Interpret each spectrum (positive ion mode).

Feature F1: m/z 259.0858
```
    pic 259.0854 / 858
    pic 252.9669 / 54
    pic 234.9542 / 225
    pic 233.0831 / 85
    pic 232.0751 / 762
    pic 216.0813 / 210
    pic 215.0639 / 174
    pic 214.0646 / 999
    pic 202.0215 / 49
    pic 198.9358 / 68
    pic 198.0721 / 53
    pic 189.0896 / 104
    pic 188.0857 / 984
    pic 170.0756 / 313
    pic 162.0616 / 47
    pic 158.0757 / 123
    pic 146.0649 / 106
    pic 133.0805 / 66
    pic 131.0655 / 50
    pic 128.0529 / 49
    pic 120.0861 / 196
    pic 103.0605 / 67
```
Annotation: Losses from the precursor: HCN to 232.0751, HNCO to 216.0813, CH3NO to 214.0646. Ranked ion formulas (unconfirmed): C9H15N4O3S+ (79% of fragment height). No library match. Observed at 183 s.

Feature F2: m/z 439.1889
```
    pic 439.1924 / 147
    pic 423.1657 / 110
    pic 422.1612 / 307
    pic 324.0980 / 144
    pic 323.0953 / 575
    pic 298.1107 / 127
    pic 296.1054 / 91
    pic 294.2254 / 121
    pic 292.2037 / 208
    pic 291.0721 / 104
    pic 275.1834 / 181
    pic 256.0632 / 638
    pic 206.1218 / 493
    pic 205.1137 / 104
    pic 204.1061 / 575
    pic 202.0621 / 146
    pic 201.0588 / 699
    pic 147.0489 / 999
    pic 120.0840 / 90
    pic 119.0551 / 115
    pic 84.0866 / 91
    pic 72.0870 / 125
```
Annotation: Best ion formula, uncertain: C24H27N2O6+. This scan alone may not settle the call. Observed at 215 s.

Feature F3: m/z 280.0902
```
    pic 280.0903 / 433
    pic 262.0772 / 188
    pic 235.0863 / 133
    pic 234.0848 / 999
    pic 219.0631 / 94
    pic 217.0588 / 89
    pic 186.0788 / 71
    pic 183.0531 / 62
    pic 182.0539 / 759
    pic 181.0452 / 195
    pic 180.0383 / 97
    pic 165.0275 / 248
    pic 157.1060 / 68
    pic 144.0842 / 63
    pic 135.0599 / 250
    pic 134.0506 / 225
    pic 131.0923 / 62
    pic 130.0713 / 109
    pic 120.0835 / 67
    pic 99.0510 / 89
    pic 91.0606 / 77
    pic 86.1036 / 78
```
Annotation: Best ion formula, uncertain: C11H14N5O2S+. This scan alone may not settle the call. Observed at 224 s.

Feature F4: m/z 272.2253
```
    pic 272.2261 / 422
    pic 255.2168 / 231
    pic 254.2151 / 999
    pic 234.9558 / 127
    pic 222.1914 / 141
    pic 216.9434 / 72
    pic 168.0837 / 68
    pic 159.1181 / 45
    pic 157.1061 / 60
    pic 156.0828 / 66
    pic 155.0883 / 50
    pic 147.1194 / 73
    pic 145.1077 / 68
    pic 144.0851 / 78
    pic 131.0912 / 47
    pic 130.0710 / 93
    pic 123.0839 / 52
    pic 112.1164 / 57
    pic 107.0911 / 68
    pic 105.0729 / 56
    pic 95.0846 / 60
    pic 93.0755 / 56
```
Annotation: Ion C15H30NO3+, likely [M+H]+ of C15H29NO3; structure open. This scan alone may not settle the call. Observed at 230 s.
Chance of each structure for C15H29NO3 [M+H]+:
- 0.43 COC(=O)CCCCCCCC1CCC(O)C(C)N1
- 0.57 not listed
Annotated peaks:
- 159.1181 = C12H15+ (loss of C3H15NO3)
- 254.2151 = C15H28NO2+ (loss of H2O)
- 272.2261 = precursor

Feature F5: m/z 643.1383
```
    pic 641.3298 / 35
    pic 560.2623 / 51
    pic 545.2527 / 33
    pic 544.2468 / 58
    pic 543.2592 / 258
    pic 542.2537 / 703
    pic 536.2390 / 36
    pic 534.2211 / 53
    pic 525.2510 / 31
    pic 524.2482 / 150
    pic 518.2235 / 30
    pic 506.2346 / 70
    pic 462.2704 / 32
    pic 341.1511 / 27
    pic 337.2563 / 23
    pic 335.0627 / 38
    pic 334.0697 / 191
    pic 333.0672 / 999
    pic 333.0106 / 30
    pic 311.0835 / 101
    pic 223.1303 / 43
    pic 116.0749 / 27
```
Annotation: Best ion formula, uncertain: C24H28N8NaO8S2+. This scan alone may not settle the call. Observed at 249 s.

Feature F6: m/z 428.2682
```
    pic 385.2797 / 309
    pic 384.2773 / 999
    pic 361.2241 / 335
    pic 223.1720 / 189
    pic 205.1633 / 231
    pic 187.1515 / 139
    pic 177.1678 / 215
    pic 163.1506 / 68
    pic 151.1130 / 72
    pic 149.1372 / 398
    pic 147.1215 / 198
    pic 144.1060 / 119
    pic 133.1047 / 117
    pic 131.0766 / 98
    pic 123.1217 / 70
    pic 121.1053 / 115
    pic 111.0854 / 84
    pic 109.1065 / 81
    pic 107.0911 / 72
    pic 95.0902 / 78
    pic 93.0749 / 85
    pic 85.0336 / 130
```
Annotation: Losses from the precursor: CO2 to 384.2773. By mass alone: 163.1506 C12H19+. No confident formula. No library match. Observed at 257 s.

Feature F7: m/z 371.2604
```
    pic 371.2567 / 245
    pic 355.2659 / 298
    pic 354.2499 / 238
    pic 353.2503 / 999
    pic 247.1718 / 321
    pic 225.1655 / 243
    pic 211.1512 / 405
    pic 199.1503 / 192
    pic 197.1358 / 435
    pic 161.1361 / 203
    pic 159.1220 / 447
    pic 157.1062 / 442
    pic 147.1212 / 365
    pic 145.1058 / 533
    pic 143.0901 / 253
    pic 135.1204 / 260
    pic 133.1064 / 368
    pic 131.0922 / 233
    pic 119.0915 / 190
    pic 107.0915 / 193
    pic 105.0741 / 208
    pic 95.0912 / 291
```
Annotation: The ion is C24H35O3+. Some main peaks are unassigned, so the spectrum may be mixed. Observed at 268 s.

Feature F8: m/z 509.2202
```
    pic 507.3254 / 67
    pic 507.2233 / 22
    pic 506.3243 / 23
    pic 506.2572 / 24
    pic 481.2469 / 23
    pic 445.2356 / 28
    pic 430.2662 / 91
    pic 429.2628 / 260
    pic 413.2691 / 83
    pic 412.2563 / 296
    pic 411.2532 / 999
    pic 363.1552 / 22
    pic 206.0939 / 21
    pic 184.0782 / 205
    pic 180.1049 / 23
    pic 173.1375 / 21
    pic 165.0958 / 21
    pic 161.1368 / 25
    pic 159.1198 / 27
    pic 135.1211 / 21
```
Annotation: Ion C24H38NaO8S+, likely [M+Na]+ of C24H38O8S; structure open. This scan alone may not settle the call. Observed at 284 s.
Annotated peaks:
- 411.2532 = C24H36NaO4+ (loss of H2O4S)
- 413.2691 = C24H38NaO4+ (loss of O4S)
- 429.2628 = C24H38NaO5+ (loss of SO3)

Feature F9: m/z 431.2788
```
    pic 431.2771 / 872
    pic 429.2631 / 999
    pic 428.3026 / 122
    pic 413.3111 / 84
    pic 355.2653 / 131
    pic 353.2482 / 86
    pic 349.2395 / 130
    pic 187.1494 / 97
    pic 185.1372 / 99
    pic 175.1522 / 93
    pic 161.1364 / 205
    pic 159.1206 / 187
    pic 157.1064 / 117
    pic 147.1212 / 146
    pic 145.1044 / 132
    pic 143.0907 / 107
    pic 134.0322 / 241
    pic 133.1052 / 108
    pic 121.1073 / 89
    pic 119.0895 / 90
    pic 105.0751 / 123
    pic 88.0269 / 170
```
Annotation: Best ion formula, uncertain: C24H40NaO5+. This scan alone may not settle the call. Observed at 314 s.

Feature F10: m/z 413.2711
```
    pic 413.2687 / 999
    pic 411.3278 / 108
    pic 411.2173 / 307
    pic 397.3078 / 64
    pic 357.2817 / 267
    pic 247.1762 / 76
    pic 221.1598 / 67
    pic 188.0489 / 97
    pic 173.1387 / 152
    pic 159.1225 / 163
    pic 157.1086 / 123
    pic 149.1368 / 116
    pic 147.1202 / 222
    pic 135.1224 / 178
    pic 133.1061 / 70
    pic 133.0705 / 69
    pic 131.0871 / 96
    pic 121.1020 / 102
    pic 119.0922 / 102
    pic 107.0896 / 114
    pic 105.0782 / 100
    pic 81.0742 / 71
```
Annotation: Best ion formula, uncertain: C24H38NaO4+. This scan alone may not settle the call. Some main peaks are unassigned, so the spectrum may be mixed. Observed at 383 s.

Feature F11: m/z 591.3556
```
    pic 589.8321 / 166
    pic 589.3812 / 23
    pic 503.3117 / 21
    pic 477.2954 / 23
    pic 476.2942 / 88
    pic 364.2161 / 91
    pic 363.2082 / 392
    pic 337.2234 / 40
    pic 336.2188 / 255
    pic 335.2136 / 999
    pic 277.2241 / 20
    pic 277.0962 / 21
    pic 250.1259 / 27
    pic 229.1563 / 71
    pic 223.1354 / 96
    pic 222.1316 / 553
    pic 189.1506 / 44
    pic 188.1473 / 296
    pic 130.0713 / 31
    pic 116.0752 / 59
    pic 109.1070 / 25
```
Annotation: Best ion formula, uncertain: C34H47N4O5+. Observed at 386 s.
Annotated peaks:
- 229.1563 = C11H21N2O3+
- 335.2136 = C22H27N2O+
- 364.2161 = C20H30NO5+
- 476.2942 = C29H38N3O3+ (loss of C5H9NO2)

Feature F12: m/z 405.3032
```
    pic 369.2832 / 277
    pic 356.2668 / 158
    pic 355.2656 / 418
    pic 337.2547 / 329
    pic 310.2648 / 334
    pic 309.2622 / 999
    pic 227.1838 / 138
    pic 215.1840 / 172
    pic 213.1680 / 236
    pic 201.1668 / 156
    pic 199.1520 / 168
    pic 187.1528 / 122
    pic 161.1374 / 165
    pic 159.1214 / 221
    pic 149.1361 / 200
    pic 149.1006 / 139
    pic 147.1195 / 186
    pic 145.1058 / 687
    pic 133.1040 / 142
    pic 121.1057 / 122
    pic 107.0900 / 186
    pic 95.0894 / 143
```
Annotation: The ion is C25H41O4+. This scan alone may not settle the call. Some main peaks are unassigned, so the spectrum may be mixed. Observed at 404 s.

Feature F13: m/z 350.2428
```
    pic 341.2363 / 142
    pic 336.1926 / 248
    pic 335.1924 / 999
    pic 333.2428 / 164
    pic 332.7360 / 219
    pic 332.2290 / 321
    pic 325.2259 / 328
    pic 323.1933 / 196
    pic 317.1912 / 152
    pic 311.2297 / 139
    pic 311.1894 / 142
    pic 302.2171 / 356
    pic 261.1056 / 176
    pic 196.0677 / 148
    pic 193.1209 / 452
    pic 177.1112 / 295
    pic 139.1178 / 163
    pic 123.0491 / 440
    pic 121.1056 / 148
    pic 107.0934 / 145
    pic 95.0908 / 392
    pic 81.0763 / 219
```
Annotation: No confident formula. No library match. Observed at 406 s.

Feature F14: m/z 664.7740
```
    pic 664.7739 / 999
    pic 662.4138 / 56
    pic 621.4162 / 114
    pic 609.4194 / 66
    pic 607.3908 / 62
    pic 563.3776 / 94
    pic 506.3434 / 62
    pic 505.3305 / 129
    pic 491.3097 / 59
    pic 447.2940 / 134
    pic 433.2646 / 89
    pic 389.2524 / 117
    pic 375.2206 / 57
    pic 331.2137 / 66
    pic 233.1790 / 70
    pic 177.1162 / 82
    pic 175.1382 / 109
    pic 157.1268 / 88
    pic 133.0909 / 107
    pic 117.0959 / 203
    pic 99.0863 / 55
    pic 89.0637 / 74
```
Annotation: No confident formula. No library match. Observed at 550 s.

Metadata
Organism: Mus musculus
Acquired on: impact
Method: LC-MS C18 positive ESI, maXis Impact
Latitude and longitude as deposited: 32.84 N, 117.26 W
Treatment: Trypanosoma cruzi infection (CL+Luc)
Extract: 50% methanol
Infection phase: pre
Health: Chagas disease (infected)
Time: day 0 post-infection
Material: feces
